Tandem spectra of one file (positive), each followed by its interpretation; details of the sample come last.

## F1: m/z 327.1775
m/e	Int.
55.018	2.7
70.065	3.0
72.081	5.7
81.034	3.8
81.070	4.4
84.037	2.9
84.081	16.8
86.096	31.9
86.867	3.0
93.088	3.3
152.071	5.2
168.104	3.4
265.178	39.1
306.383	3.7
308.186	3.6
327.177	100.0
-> Fragments with one fitting formula: 152.071 C8H10NO2+, 86.096 C5H12N+, 84.081 C5H10N+, 81.070 C6H9+, 81.034 C5H5O+, 72.081 C4H10N+, 70.065 C4H8N+, 55.018 C3H3O+. Possible markers: 86.096 (leucine or isoleucine immonium), 84.081 (lysine or pipecolate immonium). RT 2.9 min.

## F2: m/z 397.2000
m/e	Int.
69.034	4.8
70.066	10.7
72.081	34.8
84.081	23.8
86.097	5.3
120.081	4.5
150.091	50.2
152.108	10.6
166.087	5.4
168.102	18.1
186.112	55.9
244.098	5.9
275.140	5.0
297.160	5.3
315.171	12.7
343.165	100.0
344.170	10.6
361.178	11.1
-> Fragments with one fitting formula: 166.087 C9H12NO2+, 152.108 C9H14NO+, 150.091 C9H12NO+, 86.097 C5H12N+, 84.081 C5H10N+, 72.081 C4H10N+, 70.066 C4H8N+. Possible markers: 84.081 (lysine or pipecolate immonium). RT 2.9 min.

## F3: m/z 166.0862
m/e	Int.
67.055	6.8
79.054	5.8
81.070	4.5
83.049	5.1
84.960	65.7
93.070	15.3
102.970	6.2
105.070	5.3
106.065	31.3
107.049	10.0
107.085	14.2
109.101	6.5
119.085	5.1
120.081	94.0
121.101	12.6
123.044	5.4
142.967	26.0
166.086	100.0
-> Ion C9H12NO2+, likely [M+H]+ of C9H11NO2; structure open. RT 3.1 min.
Assigned peaks: 67.055 C5H7+ (C4H5NO2 lost); 79.054 C6H7+ (C3H5NO2 lost); 81.070 C6H9+ (C3H3NO2 lost); 83.049 C5H7O+ (C4H5NO lost); 93.070 C7H9+ (C2H3NO2 lost); 105.070 C8H9+ (CH3NO2 lost); 106.065 C7H8N+ (C2H4O2 lost); 107.049 C7H7O+ (C2H5NO lost); 107.085 C8H11+ (CHNO2 lost); 120.081 C8H10N+ (CH2O2 lost); 123.044 C7H7O2+ (C2H5N lost); 166.086 C9H12NO2+ precursor
Chance of each structure for C9H11NO2 [M+H]+: 42% 3-(4-Aminophenyl)propionic acid, Nc1ccc(CCC(=O)O)cc1; 3% 3-(3-aminophenyl)propanoic acid, Nc1cccc(CCC(=O)O)c1; 55% none of these

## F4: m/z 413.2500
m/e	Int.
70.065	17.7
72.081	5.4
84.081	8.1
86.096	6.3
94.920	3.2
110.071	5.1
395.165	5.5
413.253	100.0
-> Formula candidates: C18H33N6O5+ 0.17. Fragments with one fitting formula: 110.071 C5H8N3+, 86.096 C5H12N+, 84.081 C5H10N+, 72.081 C4H10N+, 70.065 C4H8N+. Possible markers: 110.071 (histidine immonium), 86.096 (leucine or isoleucine immonium), 84.081 (lysine or pipecolate immonium). RT 2.9 min.

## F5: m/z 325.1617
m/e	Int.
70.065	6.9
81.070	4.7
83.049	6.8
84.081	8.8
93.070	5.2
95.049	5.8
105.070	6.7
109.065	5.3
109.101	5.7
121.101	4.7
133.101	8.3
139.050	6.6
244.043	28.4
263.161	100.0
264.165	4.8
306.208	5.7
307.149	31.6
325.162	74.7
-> Ion C15H26NaO6+, likely [M+Na]+ of C15H26O6; structure open. RT 3.0 min.
Assigned peaks: 81.070 C6H9+; 83.049 C5H7O+; 93.070 C7H9+; 95.049 C6H7O+; 105.070 C8H9+; 109.065 C7H9O+; 109.101 C8H13+; 121.101 C9H13+; 133.101 C10H13+; 263.161 C14H24NaO3+ (CH2O3 lost); 325.162 C15H26NaO6+ precursor

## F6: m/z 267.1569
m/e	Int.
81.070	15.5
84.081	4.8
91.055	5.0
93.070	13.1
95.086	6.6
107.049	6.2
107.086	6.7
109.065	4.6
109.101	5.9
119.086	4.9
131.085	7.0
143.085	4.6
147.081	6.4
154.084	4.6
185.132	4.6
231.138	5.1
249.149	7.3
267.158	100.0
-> Fragments with one fitting formula: 109.101 C8H13+, 95.086 C7H11+, 84.081 C5H10N+, 81.070 C6H9+. Possible markers: 84.081 (lysine or pipecolate immonium). RT 3.0 min.

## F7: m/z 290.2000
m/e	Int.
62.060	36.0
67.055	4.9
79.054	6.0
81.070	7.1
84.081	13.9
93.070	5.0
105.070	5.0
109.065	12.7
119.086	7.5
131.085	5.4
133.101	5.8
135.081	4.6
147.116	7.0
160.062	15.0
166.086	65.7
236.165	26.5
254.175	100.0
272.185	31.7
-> Fragments with one fitting formula: 84.081 C5H10N+, 81.070 C6H9+, 79.054 C6H7+, 62.060 C2H8NO+. RT 3.0 min.

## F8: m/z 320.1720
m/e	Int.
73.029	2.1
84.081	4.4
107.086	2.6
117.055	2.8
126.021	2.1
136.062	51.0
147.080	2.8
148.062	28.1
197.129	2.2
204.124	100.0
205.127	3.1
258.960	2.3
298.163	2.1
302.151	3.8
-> Ion C15H22N5O3+, likely [M+H]+ of C15H21N5O3; structure open. RT 3.0 min.
Assigned peaks: 84.081 C5H10N+; 136.062 C5H6N5+; 148.062 C6H6N5+; 204.124 C10H14N5+
Chance of each structure for C15H21N5O3 [M+H]+: 30% CC(C)=CCNc1ncnc2c1ncn2C1CC(O)C(CO)O1; 4% 5  -Deoxy-deoxyzeatin riboside, CC(C)=CCNc1ncnc2c1ncn2C1OC(C)C(O)C1O; 66% none of these

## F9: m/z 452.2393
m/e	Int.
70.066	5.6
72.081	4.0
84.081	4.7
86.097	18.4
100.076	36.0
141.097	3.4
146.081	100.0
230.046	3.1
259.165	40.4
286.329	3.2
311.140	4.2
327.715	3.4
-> Ion C22H34N3O7+, likely [M+H]+ of C22H33N3O7; structure open. RT 3.0 min.
Assigned peaks: 70.066 C4H8N+; 72.081 C4H10N+; 84.081 C5H10N+; 86.097 C5H12N+; 100.076 C5H10NO+; 146.081 C6H12NO3+; 259.165 C12H23N2O4+

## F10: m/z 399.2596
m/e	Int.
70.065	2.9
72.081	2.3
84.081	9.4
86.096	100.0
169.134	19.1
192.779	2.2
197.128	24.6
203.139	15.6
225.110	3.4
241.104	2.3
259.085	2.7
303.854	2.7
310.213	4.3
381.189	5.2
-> Ion C19H35N4O5+, likely [M+H]+ of C19H34N4O5; structure open. Class: Polypeptides. This scan alone may not settle the call. RT 3.0 min.
Assigned peaks: 84.081 C5H10N+; 86.096 C5H12N+; 169.134 C9H17N2O+; 197.128 C10H17N2O2+; 203.139 C9H19N2O3+; 310.213 C16H28N3O3+ (C3H7NO2 lost)
Chance of each structure for C19H34N4O5 [M+H]+: 6% CCC(C)C(NC(=O)CN)C(=O)NC(C(=O)N1CCCC1C(=O)O)C(C)CC (in silico); 5% CCC(C)C(NC(=O)CN)C(=O)NC(CC(C)C)C(=O)N1CCCC1C(=O)O (in silico); 89% none of these

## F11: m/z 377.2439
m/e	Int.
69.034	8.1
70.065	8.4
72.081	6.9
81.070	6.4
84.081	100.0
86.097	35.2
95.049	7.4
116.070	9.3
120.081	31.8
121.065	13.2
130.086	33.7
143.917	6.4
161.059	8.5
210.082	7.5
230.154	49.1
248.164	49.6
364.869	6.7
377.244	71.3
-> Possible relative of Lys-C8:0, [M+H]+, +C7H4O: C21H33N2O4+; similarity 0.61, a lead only. Formula candidates: C21H33N2O4+ 0.30. Fragments with one fitting formula: 130.086 C6H12NO2+, 121.065 C8H9O+, 120.081 C8H10N+, 116.070 C5H10NO2+, 86.097 C5H12N+, 84.081 C5H10N+, 81.070 C6H9+, 72.081 C4H10N+, 70.065 C4H8N+, 69.034 C4H5O+. Possible markers: 120.081 (phenylalanine immonium), 86.097 (leucine or isoleucine immonium), 84.081 (lysine or pipecolate immonium). RT 3.0 min.

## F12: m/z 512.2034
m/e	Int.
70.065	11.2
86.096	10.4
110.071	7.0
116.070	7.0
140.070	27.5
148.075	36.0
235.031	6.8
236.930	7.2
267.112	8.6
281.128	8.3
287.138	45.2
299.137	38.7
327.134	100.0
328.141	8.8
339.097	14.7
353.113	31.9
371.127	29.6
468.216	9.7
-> Best ion formula, uncertain: C26H30N3O8+. RT 2.9 min.
Assigned peaks: 70.065 C4H8N+; 86.096 C5H12N+; 110.071 C5H8N3+; 116.070 C5H10NO2+; 140.070 C7H10NO2+; 148.075 C9H10NO+; 267.112 C16H15N2O2+; 281.128 C17H17N2O2+; 287.138 C16H19N2O3+; 299.137 C14H21NO6+•; 327.134 C18H19N2O4+; 339.097 C18H15N2O5+; 353.113 C19H17N2O5+; 371.127 C24H19O4+

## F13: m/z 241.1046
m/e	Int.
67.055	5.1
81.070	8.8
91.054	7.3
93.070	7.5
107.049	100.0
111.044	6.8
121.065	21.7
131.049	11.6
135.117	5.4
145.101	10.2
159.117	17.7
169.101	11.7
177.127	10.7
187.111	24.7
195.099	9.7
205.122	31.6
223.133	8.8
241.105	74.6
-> Best ion formula, uncertain: C10H18NaO5+. This ion alone may not settle the call. RT 3.0 min.
Assigned peaks: 67.055 C5H7+; 81.070 C6H9+; 91.054 C7H7+; 93.070 C7H9+; 107.049 C7H7O+; 111.044 C6H7O2+; 121.065 C8H9O+; 131.049 C9H7O+; 195.099 C9H16NaO3+ (CH2O2 lost); 241.105 C10H18NaO5+ precursor

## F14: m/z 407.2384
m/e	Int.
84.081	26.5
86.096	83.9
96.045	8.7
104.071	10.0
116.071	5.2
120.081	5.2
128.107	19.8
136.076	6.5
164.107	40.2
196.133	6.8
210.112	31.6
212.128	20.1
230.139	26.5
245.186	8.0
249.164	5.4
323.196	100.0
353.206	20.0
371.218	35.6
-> Best ion formula, uncertain: C18H35N2O8+. RT 3.0 min.
Assigned peaks: 84.081 C5H10N+; 86.096 C5H12N+; 96.045 C5H6NO+; 104.071 C4H10NO2+; 116.071 C5H10NO2+; 120.081 C8H10N+; 128.107 C7H14NO+; 136.076 C8H10NO+; 164.107 C10H14NO+; 196.133 C11H18NO2+; 210.112 C11H16NO3+; 212.128 C11H18NO3+; 230.139 C11H20NO4+; 245.186 C12H25N2O3+; 323.196 C17H27N2O4+ (CH8O4 lost); 353.206 C18H29N2O5+ (3 H2O lost); 371.218 C18H31N2O6+ (2 H2O lost)

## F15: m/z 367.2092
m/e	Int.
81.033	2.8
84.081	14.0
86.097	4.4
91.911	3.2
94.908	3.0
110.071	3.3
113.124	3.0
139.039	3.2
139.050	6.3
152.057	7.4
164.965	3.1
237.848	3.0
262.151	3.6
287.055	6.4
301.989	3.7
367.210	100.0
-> Fragments with one fitting formula: 139.050 C6H7N2O2+, 139.039 C7H7O3+, 110.071 C5H8N3+, 86.097 C5H12N+, 84.081 C5H10N+. Possible markers: 110.071 (histidine immonium), 86.097 (leucine or isoleucine immonium), 84.081 (lysine or pipecolate immonium). RT 3.0 min.

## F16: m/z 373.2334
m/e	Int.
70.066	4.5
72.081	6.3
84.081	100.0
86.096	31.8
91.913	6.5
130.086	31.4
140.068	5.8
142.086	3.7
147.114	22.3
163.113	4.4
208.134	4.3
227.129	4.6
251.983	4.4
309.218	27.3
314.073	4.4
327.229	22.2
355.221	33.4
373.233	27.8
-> Ion C18H33N2O6+, likely [M+H]+ of C18H32N2O6; structure open. RT 2.9 min.
Assigned peaks: 70.066 C4H8N+; 72.081 C4H10N+; 84.081 C5H10N+; 86.096 C5H12N+; 130.086 C6H12NO2+; 208.134 C12H18NO2+; 227.129 C12H19O4+; 309.218 C17H29N2O3+ (CH2O2 + H2O lost); 327.229 C17H31N2O4+ (CH2O2 lost); 355.221 C18H31N2O5+ (H2O lost); 373.233 C18H33N2O6+ precursor

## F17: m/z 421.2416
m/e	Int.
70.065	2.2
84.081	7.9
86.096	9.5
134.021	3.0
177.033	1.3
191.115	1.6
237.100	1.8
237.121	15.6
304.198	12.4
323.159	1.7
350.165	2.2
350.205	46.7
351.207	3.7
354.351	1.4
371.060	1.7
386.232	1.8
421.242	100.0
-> Best ion formula, uncertain: C19H34N4NaO5+. RT 3.0 min.
Assigned peaks: 70.065 C4H8N+; 84.081 C5H10N+; 86.096 C5H12N+; 134.021 C5H5NNaO2+; 237.121 C10H18N2NaO3+; 304.198 C15H27N3NaO2+; 350.205 C16H29N3NaO4+ (C3H5NO lost); 421.242 C19H34N4NaO5+ precursor
Chance of each structure for C19H34N4O5 [M+Na]+: 7% CC1NC(=O)C(C(C)C)NC(=O)C(CCCCN)NC(=O)C(C(C)C)OC1=O (in silico); 4% CCC(C)C(N)C(=O)NC(C)C(=O)N1CCCC1C(=O)NC(C(=O)O)C(C)C (in silico); 3% CC(C)CC(N)C(=O)NC(C)C(=O)N1CCCC1C(=O)NC(C(=O)O)C(C)C (in silico); 86% none of these

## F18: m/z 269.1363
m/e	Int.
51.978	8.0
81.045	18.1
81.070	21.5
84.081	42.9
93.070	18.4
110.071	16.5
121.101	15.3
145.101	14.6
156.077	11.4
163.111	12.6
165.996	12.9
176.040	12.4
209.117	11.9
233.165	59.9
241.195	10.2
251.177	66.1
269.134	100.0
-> Fragments with one fitting formula: 156.077 C6H10N3O2+, 145.101 C11H13+, 121.101 C9H13+, 110.071 C5H8N3+, 93.070 C7H9+, 84.081 C5H10N+, 81.070 C6H9+, 81.045 C4H5N2+. Possible markers: 110.071 (histidine immonium), 84.081 (lysine or pipecolate immonium). RT 3.0 min.

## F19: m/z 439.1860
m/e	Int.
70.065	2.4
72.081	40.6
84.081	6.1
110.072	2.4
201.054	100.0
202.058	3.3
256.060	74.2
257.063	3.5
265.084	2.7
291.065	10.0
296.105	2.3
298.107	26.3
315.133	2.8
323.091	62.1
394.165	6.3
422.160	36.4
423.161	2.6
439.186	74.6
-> Ion C24H27N2O6+, likely [M+H]+ of C24H26N2O6; structure open. RT 3.0 min.
Assigned peaks: 72.081 C4H10N+; 84.081 C5H10N+; 201.054 C12H9O3+; 256.060 C14H10NO4+; 291.065 C18H11O4+; 298.107 C17H16NO4+; 323.091 C19H15O5+; 394.165 C23H24NO5+ (CH3NO lost); 422.160 C24H24NO6+ (NH3 lost); 439.186 C24H27N2O6+ precursor

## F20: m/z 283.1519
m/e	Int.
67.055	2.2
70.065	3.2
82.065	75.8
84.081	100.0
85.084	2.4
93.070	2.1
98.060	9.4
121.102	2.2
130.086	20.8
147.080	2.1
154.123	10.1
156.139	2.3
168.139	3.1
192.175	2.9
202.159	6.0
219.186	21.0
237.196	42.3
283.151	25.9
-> Fragments with one fitting formula: 154.123 C9H16NO+, 130.086 C6H12NO2+, 98.060 C5H8NO+, 84.081 C5H10N+, 82.065 C5H8N+. Possible markers: 84.081 (lysine or pipecolate immonium). RT 2.9 min.

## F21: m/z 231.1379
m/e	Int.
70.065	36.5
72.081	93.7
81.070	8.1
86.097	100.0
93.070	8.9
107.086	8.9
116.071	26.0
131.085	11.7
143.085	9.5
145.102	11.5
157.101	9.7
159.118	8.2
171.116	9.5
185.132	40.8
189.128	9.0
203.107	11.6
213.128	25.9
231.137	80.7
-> Precursor loses H2O to 213.128, C2H4 to 203.107, CH2O2 to 185.132. Fragments with one fitting formula: 157.101 C12H13+, 145.102 C11H13+, 143.085 C11H11+, 131.085 C10H11+, 107.086 C8H11+, 93.070 C7H9+, 86.097 C5H12N+, 81.070 C6H9+, 72.081 C4H10N+, 70.065 C4H8N+. Possible markers: 86.097 (leucine or isoleucine immonium), 70.065 (proline immonium). RT 3.1 min.

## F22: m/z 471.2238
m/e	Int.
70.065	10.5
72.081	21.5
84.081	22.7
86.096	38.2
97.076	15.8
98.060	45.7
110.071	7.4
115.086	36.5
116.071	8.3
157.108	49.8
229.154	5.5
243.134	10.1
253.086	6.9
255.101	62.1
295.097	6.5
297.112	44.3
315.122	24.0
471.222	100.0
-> Fragments with one fitting formula: 157.108 C6H13N4O+, 116.071 C5H10NO2+, 115.086 C5H11N2O+, 98.060 C5H8NO+, 97.076 C5H9N2+, 86.096 C5H12N+, 84.081 C5H10N+, 72.081 C4H10N+, 70.065 C4H8N+. Possible markers: 86.096 (leucine or isoleucine immonium), 84.081 (lysine or pipecolate immonium), 70.065 (proline immonium). RT 3.0 min.

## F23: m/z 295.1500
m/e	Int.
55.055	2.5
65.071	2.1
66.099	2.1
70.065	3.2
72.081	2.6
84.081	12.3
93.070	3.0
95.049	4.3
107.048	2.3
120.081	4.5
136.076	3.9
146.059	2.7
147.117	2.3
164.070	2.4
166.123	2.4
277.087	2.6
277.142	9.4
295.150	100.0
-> Fragments with one fitting formula: 95.049 C6H7O+, 93.070 C7H9+, 84.081 C5H10N+, 72.081 C4H10N+, 70.065 C4H8N+, 55.055 C4H7+. Possible markers: 84.081 (lysine or pipecolate immonium), 70.065 (proline immonium). RT 3.0 min.

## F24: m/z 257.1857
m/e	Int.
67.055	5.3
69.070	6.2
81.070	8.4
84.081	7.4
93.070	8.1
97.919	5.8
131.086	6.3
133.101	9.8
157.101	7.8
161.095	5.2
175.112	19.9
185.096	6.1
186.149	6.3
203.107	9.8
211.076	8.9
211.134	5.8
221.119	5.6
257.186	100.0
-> Best ion formula, uncertain: C13H25N2O3+. This scan alone may not settle the call. RT 3.0 min.
Assigned peaks: 67.055 C5H7+; 69.070 C5H9+; 81.070 C6H9+; 84.081 C5H10N+; 93.070 C7H9+; 131.086 C10H11+; 133.101 C10H13+; 157.101 C12H13+; 161.095 C11H13O+ (C2H12N2O2 lost); 175.112 C12H15O+ (CH10N2O2 lost); 186.149 C10H20NO2+ (C3H5NO lost); 257.186 C13H25N2O3+ precursor

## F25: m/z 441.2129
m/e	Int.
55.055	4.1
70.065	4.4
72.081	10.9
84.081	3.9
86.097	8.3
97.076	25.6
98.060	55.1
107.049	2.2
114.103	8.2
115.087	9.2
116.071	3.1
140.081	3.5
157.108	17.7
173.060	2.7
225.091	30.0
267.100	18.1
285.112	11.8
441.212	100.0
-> Ion C23H29N4O5+, likely [M+H]+ of C23H28N4O5; structure open. RT 3.1 min.
Assigned peaks: 55.055 C4H7+; 70.065 C4H8N+; 72.081 C4H10N+; 84.081 C5H10N+; 86.097 C5H12N+; 97.076 C5H9N2+; 98.060 C5H8NO+; 107.049 C7H7O+; 114.103 C5H12N3+; 115.087 C5H11N2O+; 116.071 C5H10NO2+; 140.081 C6H10N3O+; 157.108 C6H13N4O+; 173.060 C11H9O2+; 225.091 C15H13O2+; 267.100 C15H13N3O2+•; 285.112 C17H17O4+; 441.212 C23H29N4O5+ precursor
Chance of each structure for C23H28N4O5 [M+H]+: 13% N=C(N)NCCCCNC(=O)C1c2cc(CCC(=O)O)ccc2OC1c1ccc(O)cc1 (in silico); 3% N=C(N)NCCCCNC(=O)C1C(c2ccc(O)cc2)C(C(=O)O)C1c1ccc(O)cc1 (in silico); 84% none of these

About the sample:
Organism: Mus musculus
Mass spectrometer: Q Exactive
This injection: material: stool; extract: methanol-water (1:1); sleep: sleep deprivation; time: post stress; method: C18 reverse phase, positive mode, Q Exactive; strain: C57BL/6N; treatment: BBS (control); latitude and longitude as deposited: 42.06 N, 87.67 W
Dataset: ONR Primary - Stool
Repository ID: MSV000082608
